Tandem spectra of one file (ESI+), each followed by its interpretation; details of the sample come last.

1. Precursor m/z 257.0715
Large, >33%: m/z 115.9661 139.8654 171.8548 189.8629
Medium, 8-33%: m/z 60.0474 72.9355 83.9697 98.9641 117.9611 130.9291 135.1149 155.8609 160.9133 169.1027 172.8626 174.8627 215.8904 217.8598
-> Not annotated.

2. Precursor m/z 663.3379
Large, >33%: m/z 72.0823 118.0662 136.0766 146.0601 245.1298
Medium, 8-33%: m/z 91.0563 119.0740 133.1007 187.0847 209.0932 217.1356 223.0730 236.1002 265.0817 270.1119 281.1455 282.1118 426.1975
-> By mass alone: 118.0662 C8H8N+, 72.0823 C4H10N+.

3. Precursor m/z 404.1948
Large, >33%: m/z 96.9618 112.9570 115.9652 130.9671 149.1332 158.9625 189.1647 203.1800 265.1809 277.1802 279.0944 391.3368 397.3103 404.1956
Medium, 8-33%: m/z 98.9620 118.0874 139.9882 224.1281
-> By mass alone: 149.1332 C11H17+, 118.0874 C5H12NO2+.

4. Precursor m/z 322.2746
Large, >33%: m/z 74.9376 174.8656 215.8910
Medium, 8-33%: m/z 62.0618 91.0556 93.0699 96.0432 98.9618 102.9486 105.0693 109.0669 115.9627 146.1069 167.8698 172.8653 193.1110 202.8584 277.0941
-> The ion is C20H36NO2+. Much of the strong signal is not assigned to this ion.

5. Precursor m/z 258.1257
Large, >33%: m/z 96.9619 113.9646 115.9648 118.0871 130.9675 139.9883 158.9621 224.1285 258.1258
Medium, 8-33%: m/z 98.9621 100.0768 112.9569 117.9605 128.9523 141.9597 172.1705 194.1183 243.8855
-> By mass alone: 118.0871 C5H12NO2+, 100.0768 C5H10NO+.

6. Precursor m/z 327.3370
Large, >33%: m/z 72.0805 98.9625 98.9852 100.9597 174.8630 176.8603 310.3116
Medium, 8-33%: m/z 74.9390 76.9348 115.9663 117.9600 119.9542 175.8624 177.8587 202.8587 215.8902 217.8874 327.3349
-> Likely formula C20H42N2O ([M+H]+, ion C20H43N2O+). Much of the strong signal is not assigned to this ion.

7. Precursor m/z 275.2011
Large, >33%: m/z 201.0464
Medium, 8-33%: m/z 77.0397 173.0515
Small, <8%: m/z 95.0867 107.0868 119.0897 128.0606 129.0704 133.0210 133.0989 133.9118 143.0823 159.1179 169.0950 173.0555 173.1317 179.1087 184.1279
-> Ion formula probably C18H27O2+. Much of the strong signal is not assigned to this ion.

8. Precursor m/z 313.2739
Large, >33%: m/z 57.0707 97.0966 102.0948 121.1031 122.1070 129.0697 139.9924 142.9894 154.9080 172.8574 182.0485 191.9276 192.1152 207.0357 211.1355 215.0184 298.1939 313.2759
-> Ion formula probably C19H37O3+. Much of the strong signal is not assigned to this ion.

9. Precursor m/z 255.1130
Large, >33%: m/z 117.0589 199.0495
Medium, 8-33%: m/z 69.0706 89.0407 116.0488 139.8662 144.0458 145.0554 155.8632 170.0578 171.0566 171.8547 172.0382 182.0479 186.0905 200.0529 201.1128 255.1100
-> Likely iron adduct ion: FeC6H23N4O3+. This scan alone may not settle the call. Estimated probability 0.79.

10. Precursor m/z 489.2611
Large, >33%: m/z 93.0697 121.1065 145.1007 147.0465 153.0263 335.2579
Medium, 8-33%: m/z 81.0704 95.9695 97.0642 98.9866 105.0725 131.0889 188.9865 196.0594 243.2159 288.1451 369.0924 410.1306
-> By mass alone: 81.0704 C6H9+.

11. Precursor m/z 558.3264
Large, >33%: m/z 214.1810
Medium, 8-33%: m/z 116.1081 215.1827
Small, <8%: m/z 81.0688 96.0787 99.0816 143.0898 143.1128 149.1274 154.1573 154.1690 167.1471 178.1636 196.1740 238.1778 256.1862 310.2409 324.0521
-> By mass alone: 116.1081 C6H14NO+, 99.0816 C6H11O+.

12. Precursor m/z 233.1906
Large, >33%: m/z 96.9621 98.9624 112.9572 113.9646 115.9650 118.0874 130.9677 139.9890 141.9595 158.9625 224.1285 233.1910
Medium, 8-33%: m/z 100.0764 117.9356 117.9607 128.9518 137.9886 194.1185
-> Ion formula probably C16H25O+. This scan alone may not settle the call. Much of the strong signal is not assigned to this ion.

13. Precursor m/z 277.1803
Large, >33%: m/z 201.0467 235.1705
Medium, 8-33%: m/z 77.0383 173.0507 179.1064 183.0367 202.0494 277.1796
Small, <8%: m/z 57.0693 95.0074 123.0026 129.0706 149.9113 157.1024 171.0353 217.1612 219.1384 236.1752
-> Likely formula C17H24O3 ([M+H]+, ion C17H25O3+). Much of the strong signal is not assigned to this ion.

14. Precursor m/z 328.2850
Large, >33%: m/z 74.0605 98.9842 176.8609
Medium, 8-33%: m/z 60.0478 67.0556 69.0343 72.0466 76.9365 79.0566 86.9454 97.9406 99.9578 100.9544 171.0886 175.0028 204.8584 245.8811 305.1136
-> The ion is C19H38NO3+. Much of the strong signal is not assigned to this ion.

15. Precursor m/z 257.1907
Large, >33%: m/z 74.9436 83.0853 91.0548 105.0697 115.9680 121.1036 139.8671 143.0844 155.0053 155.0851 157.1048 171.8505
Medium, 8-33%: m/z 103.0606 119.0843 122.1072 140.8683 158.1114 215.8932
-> Ion formula probably C18H25O+. Much of the strong signal is not assigned to this ion.

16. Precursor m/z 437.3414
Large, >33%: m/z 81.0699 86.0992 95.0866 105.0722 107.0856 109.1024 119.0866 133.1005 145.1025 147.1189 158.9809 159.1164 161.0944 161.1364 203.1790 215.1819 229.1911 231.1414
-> The ion is C30H45O2+. Another ion of the same compound would help confirm this.

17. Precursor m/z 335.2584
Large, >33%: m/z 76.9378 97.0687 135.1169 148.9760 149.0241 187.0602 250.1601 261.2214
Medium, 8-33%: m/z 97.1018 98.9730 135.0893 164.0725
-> Ion formula probably C21H35O3+. This scan alone may not settle the call. Much of the strong signal is not assigned to this ion.

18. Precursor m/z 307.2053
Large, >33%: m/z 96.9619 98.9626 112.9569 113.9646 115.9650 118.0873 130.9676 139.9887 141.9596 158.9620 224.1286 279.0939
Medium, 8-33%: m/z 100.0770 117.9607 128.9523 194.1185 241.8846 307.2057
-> By mass alone: 118.0873 C5H12NO2+, 100.0770 C5H10NO+.

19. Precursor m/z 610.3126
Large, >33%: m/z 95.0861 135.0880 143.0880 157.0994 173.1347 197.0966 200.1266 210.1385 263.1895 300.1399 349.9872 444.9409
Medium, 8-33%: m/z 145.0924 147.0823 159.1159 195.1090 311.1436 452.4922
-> By mass alone: 173.1347 C13H17+, 95.0861 C7H11+.

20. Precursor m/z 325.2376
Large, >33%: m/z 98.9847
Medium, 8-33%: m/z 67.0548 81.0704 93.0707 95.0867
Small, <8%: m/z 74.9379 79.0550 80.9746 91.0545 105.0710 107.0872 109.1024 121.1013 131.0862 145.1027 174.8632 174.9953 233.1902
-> Ion formula probably C19H33O4+. Much of the strong signal is not assigned to this ion.

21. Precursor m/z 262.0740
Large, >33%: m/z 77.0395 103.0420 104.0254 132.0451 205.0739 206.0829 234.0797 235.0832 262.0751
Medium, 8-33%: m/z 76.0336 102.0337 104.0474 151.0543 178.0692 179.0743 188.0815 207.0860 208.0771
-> Mass differences fit CO to 234.0797. By mass alone: 77.0395 C6H5+.

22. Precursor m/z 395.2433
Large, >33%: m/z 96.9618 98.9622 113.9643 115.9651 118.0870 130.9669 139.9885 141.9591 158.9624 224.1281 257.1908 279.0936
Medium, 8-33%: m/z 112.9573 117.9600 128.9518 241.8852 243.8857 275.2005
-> Ion formula probably C22H35O6+. This scan alone may not settle the call. Much of the strong signal is not assigned to this ion.

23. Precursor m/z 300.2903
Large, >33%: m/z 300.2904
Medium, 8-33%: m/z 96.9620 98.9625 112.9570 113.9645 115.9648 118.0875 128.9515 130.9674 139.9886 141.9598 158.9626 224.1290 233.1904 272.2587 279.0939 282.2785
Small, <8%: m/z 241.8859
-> Ion formula probably C18H38NO2+. Much of the strong signal is not assigned to this ion.

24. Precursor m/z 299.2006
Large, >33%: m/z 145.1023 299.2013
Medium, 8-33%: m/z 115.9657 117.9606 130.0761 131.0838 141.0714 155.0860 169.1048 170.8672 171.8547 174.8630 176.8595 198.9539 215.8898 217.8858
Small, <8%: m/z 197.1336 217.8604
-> The ion is C20H27O2+.

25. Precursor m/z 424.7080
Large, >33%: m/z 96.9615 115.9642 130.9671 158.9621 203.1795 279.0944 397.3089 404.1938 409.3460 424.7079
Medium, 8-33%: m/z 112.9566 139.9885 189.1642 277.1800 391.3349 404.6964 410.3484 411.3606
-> Unknown.
